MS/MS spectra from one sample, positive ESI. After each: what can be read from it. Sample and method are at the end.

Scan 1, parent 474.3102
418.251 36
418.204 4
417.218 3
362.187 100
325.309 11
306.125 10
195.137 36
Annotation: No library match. Ranked ion formulas (unconfirmed): C28H45NO3P+ (87% of fragment height). It comes off at 1862 s.

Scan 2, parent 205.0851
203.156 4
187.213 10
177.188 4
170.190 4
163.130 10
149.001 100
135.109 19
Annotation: Best ion formula, uncertain: C12H13O3+. This scan alone may not settle the call. Much of the strong signal is not assigned to this ion. It comes off at 1866 s.

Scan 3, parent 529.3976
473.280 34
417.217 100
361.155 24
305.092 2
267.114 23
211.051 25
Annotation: Best ion formula, uncertain: C32H53N2O4+. Another ion of the same compound would help confirm this. Much of the strong signal is not assigned to this ion. It comes off at 1866 s.

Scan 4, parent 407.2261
389.346 31
351.245 33
182.977 25 C4H7O4S2+
165.163 27 C12H21+
164.967 19 C4H5O3S2+
151.147 30 C11H19+
137.132 31 C10H17+
136.972 100 C3H5O2S2+
135.116 20 C10H15+
123.116 85 C9H15+
111.116 44 C8H15+
109.101 76 C8H13+
97.101 42 C7H13+
95.085 43 C7H11+
Annotation: Ion C20H39O4S2+, likely [M+H]+ of C20H38O4S2; structure open. Confidence 0.76. It comes off at 1867 s.

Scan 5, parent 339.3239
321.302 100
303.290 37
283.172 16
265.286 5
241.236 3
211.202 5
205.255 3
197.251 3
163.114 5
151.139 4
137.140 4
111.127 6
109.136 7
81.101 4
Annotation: The ion is C22H43O2+. This scan alone may not settle the call. Much of the strong signal is not assigned to this ion. It comes off at 1881 s.

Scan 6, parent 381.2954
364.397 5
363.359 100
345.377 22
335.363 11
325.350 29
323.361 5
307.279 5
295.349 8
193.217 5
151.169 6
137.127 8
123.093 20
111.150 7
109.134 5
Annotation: Best ion formula, uncertain: C21H42NaO4+. This scan alone may not settle the call. It comes off at 1886 s.

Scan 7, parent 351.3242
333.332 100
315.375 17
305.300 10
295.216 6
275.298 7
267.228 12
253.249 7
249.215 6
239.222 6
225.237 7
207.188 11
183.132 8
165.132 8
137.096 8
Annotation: The ion is C23H43O2+. This scan alone may not settle the call. Much of the strong signal is not assigned to this ion. It comes off at 1892 s.

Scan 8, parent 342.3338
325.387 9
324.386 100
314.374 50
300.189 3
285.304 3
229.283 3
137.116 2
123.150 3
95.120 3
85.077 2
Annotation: Best ion formula, uncertain: C21H44NO2+. This scan alone may not settle the call. It comes off at 1896 s.

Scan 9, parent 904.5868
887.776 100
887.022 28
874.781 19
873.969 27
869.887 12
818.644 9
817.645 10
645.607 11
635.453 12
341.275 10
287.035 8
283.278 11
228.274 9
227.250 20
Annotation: Best ion formula, uncertain: C47H87NO13P+. Much of the strong signal is not assigned to this ion. It comes off at 1898 s.

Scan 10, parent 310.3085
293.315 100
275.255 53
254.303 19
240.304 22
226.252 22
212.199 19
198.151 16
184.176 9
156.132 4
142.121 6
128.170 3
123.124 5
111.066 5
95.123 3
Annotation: Best ion formula, uncertain: C20H40NO+. This scan alone may not settle the call. Much of the strong signal is not assigned to this ion. It comes off at 1905 s.

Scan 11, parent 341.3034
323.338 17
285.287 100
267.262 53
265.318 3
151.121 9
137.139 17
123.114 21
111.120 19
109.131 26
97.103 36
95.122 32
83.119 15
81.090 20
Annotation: Best ion formula, uncertain: C21H41O3+. This scan alone may not settle the call. It comes off at 1909 s.

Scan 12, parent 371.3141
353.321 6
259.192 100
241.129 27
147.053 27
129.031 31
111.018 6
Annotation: The ion is C22H43O4+. This scan alone may not settle the call. It comes off at 1911 s.

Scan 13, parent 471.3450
251.163 65 C15H23O3+
233.153 100 C15H21O2+
209.153 98 C13H21O2+
205.158 88 C14H21O+
191.142 36 C13H19O+
187.147 26 C14H19+
165.163 79 C12H21+
163.148 64 C12H19+
153.090 31 C9H13O2+
149.096 26 C10H13O+
139.075 25 C8H11O2+
135.080 25 C9H11O+
123.116 43 C9H15+
109.101 44 C8H13+
Annotation: Ion C30H47O4+, likely [M+H]+ of C30H46O4; structure open. Confidence 0.81. It comes off at 1911 s.

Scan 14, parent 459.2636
459.263 11 C27H40O4P+ (precursor)
403.202 100 C23H32O4P+
347.139 41 C19H24O4P+
291.077 6 C15H16O4P+
Annotation: Best ion formula, uncertain: C27H40O4P+. Confidence 0.54. It comes off at 1913 s.

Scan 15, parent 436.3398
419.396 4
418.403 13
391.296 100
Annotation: Best ion formula, uncertain: C26H46NO4+. Much of the strong signal is not assigned to this ion. It comes off at 1915 s.

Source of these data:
Source: Homo sapiens
MS platform: LTQ Orbitrap Velos
Material: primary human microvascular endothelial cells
Extract: MPLEx chloroform phase (lipids)
Treatment: mock infection
Method: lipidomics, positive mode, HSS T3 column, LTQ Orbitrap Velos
Time: 0 h
Dataset: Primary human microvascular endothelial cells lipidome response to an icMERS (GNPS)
